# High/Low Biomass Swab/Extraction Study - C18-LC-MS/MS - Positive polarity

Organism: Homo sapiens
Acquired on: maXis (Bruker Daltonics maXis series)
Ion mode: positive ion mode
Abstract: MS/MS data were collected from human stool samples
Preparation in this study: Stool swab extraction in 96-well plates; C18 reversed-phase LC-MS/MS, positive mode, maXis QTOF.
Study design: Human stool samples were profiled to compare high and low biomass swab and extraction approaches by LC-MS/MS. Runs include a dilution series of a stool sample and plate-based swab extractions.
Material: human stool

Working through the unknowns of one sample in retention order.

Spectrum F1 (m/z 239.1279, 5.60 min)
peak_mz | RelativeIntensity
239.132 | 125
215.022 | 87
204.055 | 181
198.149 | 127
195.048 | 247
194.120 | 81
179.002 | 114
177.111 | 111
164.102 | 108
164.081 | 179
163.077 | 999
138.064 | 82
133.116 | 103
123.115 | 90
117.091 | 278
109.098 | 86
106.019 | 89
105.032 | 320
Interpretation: Fragments: 163.077 C10H11O2+, 105.032 C7H5O+. C13H19O4+; most likely C13H18O4 as [M+H]+. No structure assigned. (p = 0.78).
Ranked candidates for C13H18O4 [M+H]+: 1-(2-hydroxypropoxy)propan-2-yl benzoate, CC(O)COCC(C)OC(=O)c1ccccc1, p=0.29; 1-(1-hydroxypropan-2-yloxy)propan-2-yl benzoate, CC(CO)OCC(C)OC(=O)c1ccccc1, p=0.06; other, p=0.65

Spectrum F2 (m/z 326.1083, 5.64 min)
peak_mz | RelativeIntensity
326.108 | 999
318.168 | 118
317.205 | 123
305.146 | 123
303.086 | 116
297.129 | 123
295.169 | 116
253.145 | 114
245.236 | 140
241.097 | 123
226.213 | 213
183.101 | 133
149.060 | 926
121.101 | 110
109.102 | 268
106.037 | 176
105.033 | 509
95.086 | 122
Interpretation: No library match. Formula: undetermined. Fragments with one fitting formula: 109.102 C8H13+, 95.086 C7H11+.

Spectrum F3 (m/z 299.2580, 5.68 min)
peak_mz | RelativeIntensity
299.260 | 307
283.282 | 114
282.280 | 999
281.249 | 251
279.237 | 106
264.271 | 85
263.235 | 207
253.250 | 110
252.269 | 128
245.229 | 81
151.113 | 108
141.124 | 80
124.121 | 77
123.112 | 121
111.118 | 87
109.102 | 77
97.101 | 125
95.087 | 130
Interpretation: Assigned ions: 281.249 C18H33O2+, 263.235 C18H31O+, 95.087 C7H11+. Tentative composition C18H35O3+. Some main peaks are unassigned, so the spectrum may be mixed.

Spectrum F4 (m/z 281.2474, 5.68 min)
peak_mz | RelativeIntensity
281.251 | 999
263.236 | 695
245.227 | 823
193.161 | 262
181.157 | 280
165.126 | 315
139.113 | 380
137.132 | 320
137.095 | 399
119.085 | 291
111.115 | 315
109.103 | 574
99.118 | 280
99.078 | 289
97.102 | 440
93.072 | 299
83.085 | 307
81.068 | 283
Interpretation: Likely the lipid FA 18:2 (C18H32O2, [M+H]+). (p = 0.80)

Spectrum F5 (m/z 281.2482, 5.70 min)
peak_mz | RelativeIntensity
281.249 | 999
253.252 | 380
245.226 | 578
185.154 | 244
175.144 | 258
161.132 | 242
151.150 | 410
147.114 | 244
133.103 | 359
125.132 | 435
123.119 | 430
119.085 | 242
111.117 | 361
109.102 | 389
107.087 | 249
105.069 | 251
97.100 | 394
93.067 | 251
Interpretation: Ion formula C18H33O2+; adduct and structure open.

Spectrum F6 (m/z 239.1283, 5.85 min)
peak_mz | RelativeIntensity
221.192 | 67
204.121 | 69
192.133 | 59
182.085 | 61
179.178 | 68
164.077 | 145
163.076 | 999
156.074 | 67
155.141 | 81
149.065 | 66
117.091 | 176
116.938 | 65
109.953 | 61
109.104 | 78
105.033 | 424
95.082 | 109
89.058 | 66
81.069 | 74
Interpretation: C13H19O4+; most likely C13H18O4 as [M+H]+. No structure assigned. (p = 0.88).
Ranked candidates for C13H18O4 [M+H]+: 1-(2-hydroxypropoxy)propan-2-yl benzoate, CC(O)COCC(C)OC(=O)c1ccccc1, p=0.38; 1-(1-hydroxypropan-2-yloxy)propan-2-yl benzoate, CC(CO)OCC(C)OC(=O)c1ccccc1, p=0.09; other, p=0.53

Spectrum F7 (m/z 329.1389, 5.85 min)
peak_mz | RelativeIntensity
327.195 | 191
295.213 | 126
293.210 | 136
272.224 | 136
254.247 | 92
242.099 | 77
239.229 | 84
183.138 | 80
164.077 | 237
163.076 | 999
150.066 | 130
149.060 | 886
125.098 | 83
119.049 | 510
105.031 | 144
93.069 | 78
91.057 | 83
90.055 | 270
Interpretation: Main product ions: 163.076 C10H11O2+, 149.060 C9H9O2+. C19H21O5+; most likely C19H20O5 as [M+H]+. No structure assigned. (p = 0.80).
Ranked candidates for C19H22O6 [M+H-H2O]+: Hirsutanonol, O=C(CCc1ccc(O)c(O)c1)CC(O)CCc1ccc(O)c(O)c1, p=0.19; other, p=0.81

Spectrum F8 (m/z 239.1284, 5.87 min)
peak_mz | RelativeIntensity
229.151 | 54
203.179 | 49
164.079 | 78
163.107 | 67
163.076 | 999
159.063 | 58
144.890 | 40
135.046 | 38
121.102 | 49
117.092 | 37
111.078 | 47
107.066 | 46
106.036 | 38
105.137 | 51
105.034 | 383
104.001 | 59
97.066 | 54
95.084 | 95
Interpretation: C13H19O4+; most likely C13H18O4 as [M+H]+. No structure assigned. This scan alone may not settle the call. (p = 0.82).
Ranked candidates for C13H18O4 [M+H]+: 1-(2-hydroxypropoxy)propan-2-yl benzoate, CC(O)COCC(C)OC(=O)c1ccccc1, p=0.31; 1-(1-hydroxypropan-2-yloxy)propan-2-yl benzoate, CC(CO)OCC(C)OC(=O)c1ccccc1, p=0.07; other, p=0.62

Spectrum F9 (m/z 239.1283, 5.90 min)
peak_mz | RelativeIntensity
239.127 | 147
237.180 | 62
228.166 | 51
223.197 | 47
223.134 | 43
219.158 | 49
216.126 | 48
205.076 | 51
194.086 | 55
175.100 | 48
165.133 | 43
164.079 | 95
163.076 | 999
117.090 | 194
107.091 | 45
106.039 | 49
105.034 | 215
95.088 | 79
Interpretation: C13H19O4+; most likely C13H18O4 as [M+H]+. No structure assigned. This scan alone may not settle the call. (p = 0.89).
Ranked candidates for C13H18O4 [M+H]+: 1-(2-hydroxypropoxy)propan-2-yl benzoate, CC(O)COCC(C)OC(=O)c1ccccc1, p=0.31; 1-(1-hydroxypropan-2-yloxy)propan-2-yl benzoate, CC(CO)OCC(C)OC(=O)c1ccccc1, p=0.10; other, p=0.59

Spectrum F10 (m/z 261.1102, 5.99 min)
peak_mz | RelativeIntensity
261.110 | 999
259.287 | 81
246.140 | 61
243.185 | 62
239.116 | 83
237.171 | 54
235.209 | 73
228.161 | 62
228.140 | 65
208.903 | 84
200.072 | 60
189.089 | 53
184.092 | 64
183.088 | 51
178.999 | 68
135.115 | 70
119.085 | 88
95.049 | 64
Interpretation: Tentative composition C13H18NaO4+. This ion alone may not settle the call.

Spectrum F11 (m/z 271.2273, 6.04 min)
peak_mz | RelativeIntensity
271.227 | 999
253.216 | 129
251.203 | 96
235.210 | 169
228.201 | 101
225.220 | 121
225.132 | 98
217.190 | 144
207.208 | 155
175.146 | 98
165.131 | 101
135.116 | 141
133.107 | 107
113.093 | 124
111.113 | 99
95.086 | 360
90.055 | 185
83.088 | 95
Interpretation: Tentative composition C16H31O3+.

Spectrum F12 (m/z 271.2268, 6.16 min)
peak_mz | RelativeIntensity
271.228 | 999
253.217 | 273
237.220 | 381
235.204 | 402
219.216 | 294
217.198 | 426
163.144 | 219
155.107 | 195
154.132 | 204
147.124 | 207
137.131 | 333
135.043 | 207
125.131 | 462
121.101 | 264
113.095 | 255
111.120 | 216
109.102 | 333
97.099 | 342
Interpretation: Ion formula C16H31O3+; adduct and structure open.

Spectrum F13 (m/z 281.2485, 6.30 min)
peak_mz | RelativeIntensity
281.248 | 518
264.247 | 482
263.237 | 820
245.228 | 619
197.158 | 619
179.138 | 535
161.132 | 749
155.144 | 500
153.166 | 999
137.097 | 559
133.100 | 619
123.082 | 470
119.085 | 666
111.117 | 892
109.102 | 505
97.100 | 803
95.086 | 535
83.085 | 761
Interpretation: Main product ions: 263.237 C18H31O+, 111.117 C8H15+, 97.100 C7H13+. Ion formula C18H33O2+; adduct and structure open. (p = 0.99)

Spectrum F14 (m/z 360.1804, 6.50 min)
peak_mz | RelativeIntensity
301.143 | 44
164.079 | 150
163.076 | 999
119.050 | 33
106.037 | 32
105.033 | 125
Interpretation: [M+NH4]+ of C20H22O5; best candidate, uncertain: Di(propylene glycol) dibenzoate, CC(COCC(C)OC(=O)c1ccccc1)OC(=O)c1ccccc1. Class: Benzene and substituted derivatives. (p = 0.60).
Ranked candidates for C20H22O5 [M+NH4]+: Di(propylene glycol) dibenzoate, CC(COCC(C)OC(=O)c1ccccc1)OC(=O)c1ccccc1, p=0.60; 2-(2-benzoyloxypropoxy)propyl benzoate, CC(COC(=O)c1ccccc1)OCC(C)OC(=O)c1ccccc1, p=0.14; 2-(1-benzoyloxypropan-2-yloxy)propyl benzoate, CC(COC(=O)c1ccccc1)OC(C)COC(=O)c1ccccc1, p=0.06; 3-(3-benzoyloxypropoxy)propyl benzoate, O=C(OCCCOCCCOC(=O)c1ccccc1)c1ccccc1, p=0.04; other, p=0.16

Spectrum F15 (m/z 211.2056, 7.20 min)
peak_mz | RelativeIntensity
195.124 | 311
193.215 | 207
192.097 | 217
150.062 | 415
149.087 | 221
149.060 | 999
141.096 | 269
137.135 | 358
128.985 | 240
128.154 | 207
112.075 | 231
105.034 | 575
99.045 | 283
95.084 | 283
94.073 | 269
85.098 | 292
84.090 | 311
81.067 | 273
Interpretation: Tentative composition C14H27O+. This scan alone may not settle the call. Some main peaks are unassigned, so the spectrum may be mixed.

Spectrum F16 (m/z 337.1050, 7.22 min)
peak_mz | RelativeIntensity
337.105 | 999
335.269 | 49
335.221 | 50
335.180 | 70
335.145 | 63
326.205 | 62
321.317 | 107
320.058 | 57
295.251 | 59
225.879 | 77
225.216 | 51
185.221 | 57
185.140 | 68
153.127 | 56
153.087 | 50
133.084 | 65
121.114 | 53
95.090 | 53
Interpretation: Ion formula C18H18NaO5+; adduct and structure open. This ion alone may not settle the call.

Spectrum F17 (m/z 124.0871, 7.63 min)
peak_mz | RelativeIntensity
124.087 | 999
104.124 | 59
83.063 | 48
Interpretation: Ion formula C6H10N3+; adduct and structure open. This scan alone may not settle the call.

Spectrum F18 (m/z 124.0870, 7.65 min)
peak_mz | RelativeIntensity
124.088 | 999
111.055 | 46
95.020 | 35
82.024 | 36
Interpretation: Tentative composition C6H10N3+. This scan alone may not settle the call.

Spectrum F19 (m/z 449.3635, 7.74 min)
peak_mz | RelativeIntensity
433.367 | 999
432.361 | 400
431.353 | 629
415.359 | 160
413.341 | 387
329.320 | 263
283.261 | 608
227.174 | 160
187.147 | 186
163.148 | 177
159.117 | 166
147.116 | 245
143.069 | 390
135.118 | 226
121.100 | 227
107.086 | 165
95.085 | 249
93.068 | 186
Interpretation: Tentative composition C28H49O4+. This scan alone may not settle the call. (p = 0.84)

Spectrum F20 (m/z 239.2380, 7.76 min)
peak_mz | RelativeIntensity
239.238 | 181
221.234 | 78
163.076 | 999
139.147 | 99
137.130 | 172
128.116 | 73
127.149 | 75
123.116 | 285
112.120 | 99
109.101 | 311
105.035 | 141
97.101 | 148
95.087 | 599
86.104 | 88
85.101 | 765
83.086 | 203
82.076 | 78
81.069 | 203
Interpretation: Ion formula C16H31O+; adduct and structure open. Class: Fatty Acyls. (p = 1.00)

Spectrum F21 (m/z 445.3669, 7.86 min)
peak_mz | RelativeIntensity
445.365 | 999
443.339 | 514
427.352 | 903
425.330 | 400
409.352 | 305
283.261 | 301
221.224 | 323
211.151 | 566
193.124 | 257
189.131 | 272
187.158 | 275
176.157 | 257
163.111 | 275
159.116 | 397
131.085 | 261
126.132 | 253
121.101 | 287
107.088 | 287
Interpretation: Ion formula C29H49O3+; adduct and structure open. This scan alone may not settle the call. Some main peaks are unassigned, so the spectrum may be mixed.

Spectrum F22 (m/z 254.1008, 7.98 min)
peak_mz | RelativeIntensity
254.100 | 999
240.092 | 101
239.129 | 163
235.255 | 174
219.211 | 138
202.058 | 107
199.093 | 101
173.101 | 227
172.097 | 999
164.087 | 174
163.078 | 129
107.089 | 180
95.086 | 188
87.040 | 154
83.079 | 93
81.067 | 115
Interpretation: Ion formula C10H17NNaO5+; adduct and structure open. This scan alone may not settle the call.

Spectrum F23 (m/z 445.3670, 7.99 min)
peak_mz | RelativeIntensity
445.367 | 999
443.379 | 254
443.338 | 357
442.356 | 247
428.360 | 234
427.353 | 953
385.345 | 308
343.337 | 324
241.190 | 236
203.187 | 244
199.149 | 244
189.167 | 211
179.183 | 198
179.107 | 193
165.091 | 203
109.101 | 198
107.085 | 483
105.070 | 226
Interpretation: Assigned ions: 343.337 C25H43+, 107.085 C8H11+. Tentative composition C29H49O3+.

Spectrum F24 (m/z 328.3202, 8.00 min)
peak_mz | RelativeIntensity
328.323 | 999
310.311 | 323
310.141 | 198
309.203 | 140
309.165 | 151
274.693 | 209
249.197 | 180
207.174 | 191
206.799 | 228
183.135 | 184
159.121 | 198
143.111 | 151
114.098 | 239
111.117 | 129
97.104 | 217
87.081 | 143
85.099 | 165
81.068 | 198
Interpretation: Assigned ions: 310.311 C20H40NO+, 111.117 C8H15+, 87.081 C5H11O+. Tentative composition C20H42NO2+.

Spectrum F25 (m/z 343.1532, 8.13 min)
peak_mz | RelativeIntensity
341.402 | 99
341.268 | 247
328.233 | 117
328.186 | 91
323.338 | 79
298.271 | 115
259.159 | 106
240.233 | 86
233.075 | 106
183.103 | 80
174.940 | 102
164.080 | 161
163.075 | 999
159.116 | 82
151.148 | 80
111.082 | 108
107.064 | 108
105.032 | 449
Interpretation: Fragments: 163.075 C10H11O2+, 111.082 C7H11O+, 105.032 C7H5O+. [M+H]+ of C20H22O5; probably Di(propylene glycol) dibenzoate, CC(COCC(C)OC(=O)c1ccccc1)OC(=O)c1ccccc1 or a near isomer. Class: Benzene and substituted derivatives. (p = 0.74).
Ranked candidates for C20H22O5 [M+H]+: Di(propylene glycol) dibenzoate, CC(COCC(C)OC(=O)c1ccccc1)OC(=O)c1ccccc1, p=0.43; 2-(2-benzoyloxypropoxy)propyl benzoate, CC(COC(=O)c1ccccc1)OCC(C)OC(=O)c1ccccc1, p=0.08; 3-(3-benzoyloxypropoxy)propyl benzoate, O=C(OCCCOCCCOC(=O)c1ccccc1)c1ccccc1, p=0.07; other, p=0.42
